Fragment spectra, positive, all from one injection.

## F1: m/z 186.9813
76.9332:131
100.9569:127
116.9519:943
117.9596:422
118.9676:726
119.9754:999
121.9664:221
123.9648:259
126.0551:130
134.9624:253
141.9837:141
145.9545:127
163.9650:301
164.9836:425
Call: Reads as inorganic or metal-containing ion. Estimated probability 0.80. It comes off at 338 s.

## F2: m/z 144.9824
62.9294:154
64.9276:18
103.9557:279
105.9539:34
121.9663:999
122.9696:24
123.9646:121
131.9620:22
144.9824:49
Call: Reads as inorganic or metal-containing ion. Estimated probability 0.80. It comes off at 325 s.

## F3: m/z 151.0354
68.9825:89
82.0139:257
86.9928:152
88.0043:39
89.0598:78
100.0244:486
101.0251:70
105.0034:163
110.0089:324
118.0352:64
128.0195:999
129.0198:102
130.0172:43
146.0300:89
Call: Reads as magnesium adduct ion (MgC5H7N2O2+). Estimated probability 0.79. It comes off at 328 s.

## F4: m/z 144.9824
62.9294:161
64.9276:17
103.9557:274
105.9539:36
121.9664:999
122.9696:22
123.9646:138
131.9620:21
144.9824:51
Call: Reads as inorganic or metal-containing ion. Estimated probability 0.80. It comes off at 335 s.

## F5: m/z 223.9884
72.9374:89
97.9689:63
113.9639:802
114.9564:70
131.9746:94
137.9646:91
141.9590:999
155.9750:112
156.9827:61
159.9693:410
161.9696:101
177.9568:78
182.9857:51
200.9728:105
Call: Reads as inorganic or metal-containing ion. Estimated probability 0.80. It comes off at 340 s.

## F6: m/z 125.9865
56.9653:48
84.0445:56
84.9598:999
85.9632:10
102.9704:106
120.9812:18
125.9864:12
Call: Reads as calcium adduct ion (CaC3H4NO2+). Estimated probability 0.65. It comes off at 340 s.

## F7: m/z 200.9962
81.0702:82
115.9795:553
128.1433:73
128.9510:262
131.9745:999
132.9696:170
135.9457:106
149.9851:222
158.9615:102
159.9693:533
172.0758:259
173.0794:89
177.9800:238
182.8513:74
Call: Reads as inorganic or metal-containing ion. Estimated probability 0.80. It comes off at 330 s.

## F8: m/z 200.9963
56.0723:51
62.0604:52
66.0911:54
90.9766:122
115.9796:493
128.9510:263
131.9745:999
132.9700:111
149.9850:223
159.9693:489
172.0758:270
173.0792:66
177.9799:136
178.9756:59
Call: Reads as inorganic or metal-containing ion. Estimated probability 0.80. It comes off at 342 s.

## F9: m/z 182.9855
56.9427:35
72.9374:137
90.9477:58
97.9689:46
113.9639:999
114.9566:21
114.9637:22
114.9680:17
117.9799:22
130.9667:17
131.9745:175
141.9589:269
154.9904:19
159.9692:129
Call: Reads as inorganic or metal-containing ion. Estimated probability 0.80. It comes off at 329 s.

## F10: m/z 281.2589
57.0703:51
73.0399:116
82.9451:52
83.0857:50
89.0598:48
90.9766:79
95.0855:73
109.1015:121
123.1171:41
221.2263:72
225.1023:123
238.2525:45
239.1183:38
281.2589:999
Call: Neutral losses: HNCO to 238.2525. Fragments with one fitting formula: 123.1171 C9H15+, 109.1015 C8H13+, 95.0855 C7H11+, 83.0857 C6H11+, 73.0399 C2H5N2O+, 57.0703 C4H9+. No confident formula. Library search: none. It comes off at 337 s.

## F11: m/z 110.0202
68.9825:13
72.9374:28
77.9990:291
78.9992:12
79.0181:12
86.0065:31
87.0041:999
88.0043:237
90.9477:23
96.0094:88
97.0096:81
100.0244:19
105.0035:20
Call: Reads as magnesium adduct ion (MgC2H4N3O+). Estimated probability 0.91. It comes off at 328 s.

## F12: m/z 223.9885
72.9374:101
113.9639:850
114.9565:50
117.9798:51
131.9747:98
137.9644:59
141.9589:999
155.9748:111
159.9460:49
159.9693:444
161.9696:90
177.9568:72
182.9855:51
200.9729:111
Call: Reads as inorganic or metal-containing ion. Estimated probability 0.80. It comes off at 329 s.

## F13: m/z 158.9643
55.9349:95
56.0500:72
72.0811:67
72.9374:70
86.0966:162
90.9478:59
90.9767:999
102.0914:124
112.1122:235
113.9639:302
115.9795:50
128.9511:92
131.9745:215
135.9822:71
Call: Reads as inorganic or metal-containing ion. Estimated probability 0.80. It comes off at 343 s.

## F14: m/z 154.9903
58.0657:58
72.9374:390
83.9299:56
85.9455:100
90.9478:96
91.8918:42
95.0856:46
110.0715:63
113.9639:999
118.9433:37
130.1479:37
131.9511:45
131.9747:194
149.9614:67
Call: Reads as inorganic or metal-containing ion. Estimated probability 0.80. It comes off at 326 s.

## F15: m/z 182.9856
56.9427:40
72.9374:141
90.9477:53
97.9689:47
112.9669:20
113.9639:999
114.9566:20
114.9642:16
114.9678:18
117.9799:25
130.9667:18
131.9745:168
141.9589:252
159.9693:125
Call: Reads as inorganic or metal-containing ion. Estimated probability 0.80. It comes off at 340 s.

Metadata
Species: Homo sapiens
Instrument: Q Exactive
Study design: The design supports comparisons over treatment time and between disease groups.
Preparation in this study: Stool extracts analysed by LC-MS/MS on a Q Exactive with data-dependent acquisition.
Clinical group: inflammatory bowel disease
Time: week 2
Material: feces
Title: Untargeted Metabolomics Samples UCSD
MassIVE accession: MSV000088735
